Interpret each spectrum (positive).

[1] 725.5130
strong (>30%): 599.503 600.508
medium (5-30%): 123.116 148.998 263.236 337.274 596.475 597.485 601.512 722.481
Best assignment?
C41H74O8P+; most likely C41H73O8P as [M+H]+. No structure assigned. Retention time: 601 s.
Candidates for C41H73O8P [M+H]+, with the chance of each: CCCCCC=CCC=CCCCCCCCC(=O)OCC(COP(=O)(O)OCC)OC(=O)CCCCCCCC=CCC=CCCCCC, p=30%; CCC=CCC=CCC=CCCCCCCCCCC(=O)OC(COC(=O)CCCCCCCC=CCCCCCC)COP(=O)(O)OCC, p=7%; CCCCC=CCC=CCCCCCCCC(=O)OCC(COP(=O)(O)OCC)OC(=O)CCCCCCCC=CCC=CCCCCCC, p=3%; something else, p=60%
Fragment ions: 123.116 C9H15+; 263.236 C18H31O+; 337.274 C21H37O3+; 599.503 C39H67O4+

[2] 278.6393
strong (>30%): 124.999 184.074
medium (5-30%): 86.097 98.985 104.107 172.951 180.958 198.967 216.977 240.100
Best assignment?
Unassigned. Retention time: 383 s.

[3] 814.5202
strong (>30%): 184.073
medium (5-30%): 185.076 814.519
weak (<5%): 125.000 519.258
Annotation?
Tentative composition C43H77NO11P+. Retention time: 488 s.
Fragment ions: 184.073 C5H15NO4P+; 814.519 precursor

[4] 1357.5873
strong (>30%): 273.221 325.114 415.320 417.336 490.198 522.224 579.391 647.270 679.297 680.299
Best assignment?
The ion is C70H85N8O20+. This ion alone may not settle the call. Retention time: 261 s.

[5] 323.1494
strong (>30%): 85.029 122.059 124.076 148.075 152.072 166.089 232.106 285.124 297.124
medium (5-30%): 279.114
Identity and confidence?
Low-mass fragments fit 124.076 C7H10NO+, 85.029 C4H5O2+. Retention time: 285 s.

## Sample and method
Source given for the study: food metagenome
Acquired on: maXis
Extract: ethanol
Method: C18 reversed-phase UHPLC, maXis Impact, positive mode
Time: Day 0
Material: tomato
Study: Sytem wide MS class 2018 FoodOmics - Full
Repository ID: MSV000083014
